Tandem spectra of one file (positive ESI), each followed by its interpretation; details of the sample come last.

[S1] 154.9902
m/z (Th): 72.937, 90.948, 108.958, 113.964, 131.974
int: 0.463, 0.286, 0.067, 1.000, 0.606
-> Likely inorganic or metal-containing ion. Eluted at 13.5 min.

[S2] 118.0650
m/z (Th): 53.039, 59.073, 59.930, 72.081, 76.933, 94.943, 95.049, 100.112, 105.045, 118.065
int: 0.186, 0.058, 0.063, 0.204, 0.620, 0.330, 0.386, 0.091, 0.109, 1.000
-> Ion formula C8H8N+; adduct and structure open. Eluted at 13.5 min.

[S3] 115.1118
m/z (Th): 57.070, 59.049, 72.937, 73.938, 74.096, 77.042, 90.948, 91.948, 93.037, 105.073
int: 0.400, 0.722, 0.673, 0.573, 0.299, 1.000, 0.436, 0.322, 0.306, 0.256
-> Fragment formulas: 59.049 C3H7O+, 57.070 C4H9+. Ion C7H15O+, likely [M+H]+ of C7H14O; structure open. Much of the strong signal is not assigned to this ion. Eluted at 13.5 min.

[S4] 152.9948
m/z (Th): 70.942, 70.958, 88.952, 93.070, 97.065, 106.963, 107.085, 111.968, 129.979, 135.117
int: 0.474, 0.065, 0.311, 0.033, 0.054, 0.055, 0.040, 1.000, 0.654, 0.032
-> Likely inorganic or metal-containing ion. Eluted at 13.5 min.

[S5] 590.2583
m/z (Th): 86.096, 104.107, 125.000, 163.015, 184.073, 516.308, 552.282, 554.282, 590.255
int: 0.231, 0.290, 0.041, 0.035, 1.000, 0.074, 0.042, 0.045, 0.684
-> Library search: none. No confident formula. Small ions: 104.107 C5H14NO+, 86.096 C5H12N+. Commonly read as 104.107 (choline), though other structures fit. Eluted at 13.5 min.

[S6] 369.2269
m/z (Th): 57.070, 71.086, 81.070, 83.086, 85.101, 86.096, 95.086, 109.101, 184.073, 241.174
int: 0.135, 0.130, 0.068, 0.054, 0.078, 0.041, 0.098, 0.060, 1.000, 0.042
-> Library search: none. Ranked ion formulas (unconfirmed): C20H33O6+ (score 0.61, explains 73%). Small ions: 109.101 C8H13+, 95.086 C7H11+, 85.101 C6H13+, 83.086 C6H11+, 81.070 C6H9+, 71.086 C5H11+, 57.070 C4H9+. Eluted at 13.5 min.

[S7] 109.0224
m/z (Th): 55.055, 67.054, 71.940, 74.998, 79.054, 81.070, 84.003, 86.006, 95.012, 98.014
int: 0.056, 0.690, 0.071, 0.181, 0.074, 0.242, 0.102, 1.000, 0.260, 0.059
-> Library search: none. No confident formula. Eluted at 13.5 min.

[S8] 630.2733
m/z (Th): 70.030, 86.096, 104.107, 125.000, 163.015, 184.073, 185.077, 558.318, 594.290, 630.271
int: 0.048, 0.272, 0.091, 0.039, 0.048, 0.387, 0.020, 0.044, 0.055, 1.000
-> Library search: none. No confident formula. Small ions: 104.107 C5H14NO+, 86.096 C5H12N+. Commonly read as 104.107 (choline), though other structures fit. Eluted at 13.5 min.

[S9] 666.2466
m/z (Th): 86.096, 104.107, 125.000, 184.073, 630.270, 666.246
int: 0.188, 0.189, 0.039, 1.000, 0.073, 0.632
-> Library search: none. No confident formula. Small ions: 104.107 C5H14NO+, 86.096 C5H12N+. Commonly read as 104.107 (choline), though other structures fit. Eluted at 13.5 min.

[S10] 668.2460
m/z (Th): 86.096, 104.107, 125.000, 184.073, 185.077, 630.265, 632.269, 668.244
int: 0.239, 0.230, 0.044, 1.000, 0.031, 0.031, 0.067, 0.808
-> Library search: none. No confident formula. Small ions: 104.107 C5H14NO+, 86.096 C5H12N+. Commonly read as 104.107 (choline), though other structures fit. Eluted at 13.5 min.

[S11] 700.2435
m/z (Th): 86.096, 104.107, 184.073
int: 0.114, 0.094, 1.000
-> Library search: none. No confident formula. Small ions: 104.107 C5H14NO+, 86.096 C5H12N+. Eluted at 13.6 min.

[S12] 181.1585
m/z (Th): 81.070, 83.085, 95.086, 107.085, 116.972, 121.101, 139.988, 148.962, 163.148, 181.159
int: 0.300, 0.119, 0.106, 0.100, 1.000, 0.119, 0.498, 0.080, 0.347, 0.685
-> Ion formula C12H21O+; adduct and structure open. Eluted at 13.6 min.

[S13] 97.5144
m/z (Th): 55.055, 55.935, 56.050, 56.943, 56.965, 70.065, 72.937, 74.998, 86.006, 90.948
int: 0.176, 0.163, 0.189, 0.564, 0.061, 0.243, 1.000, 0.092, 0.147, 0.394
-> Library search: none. No confident formula. Eluted at 13.5 min.

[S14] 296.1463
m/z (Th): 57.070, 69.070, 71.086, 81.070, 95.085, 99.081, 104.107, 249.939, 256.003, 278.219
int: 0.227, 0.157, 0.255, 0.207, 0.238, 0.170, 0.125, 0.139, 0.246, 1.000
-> Tentative composition C13H23NNaO5+. Another ion of the same compound would help confirm this. Eluted at 13.5 min.

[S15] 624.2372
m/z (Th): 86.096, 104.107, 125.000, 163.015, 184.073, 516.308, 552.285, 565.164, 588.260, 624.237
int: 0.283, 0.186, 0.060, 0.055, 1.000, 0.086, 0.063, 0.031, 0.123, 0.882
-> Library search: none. No confident formula. Mass differences fit HCl to 588.260. Small ions: 104.107 C5H14NO+, 86.096 C5H12N+. Commonly read as 104.107 (choline), though other structures fit. Eluted at 13.5 min.

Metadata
Species: Homo sapiens
Preparation in this study: UHPLC-MS/MS on Vanquish with Q-Exactive Orbitrap, positive polarity, data-dependent MS2 with different intensity/exclusion settings (IE0, IE1, IE2); pooled reference materials.
Method: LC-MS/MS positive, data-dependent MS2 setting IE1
Material: serum
Data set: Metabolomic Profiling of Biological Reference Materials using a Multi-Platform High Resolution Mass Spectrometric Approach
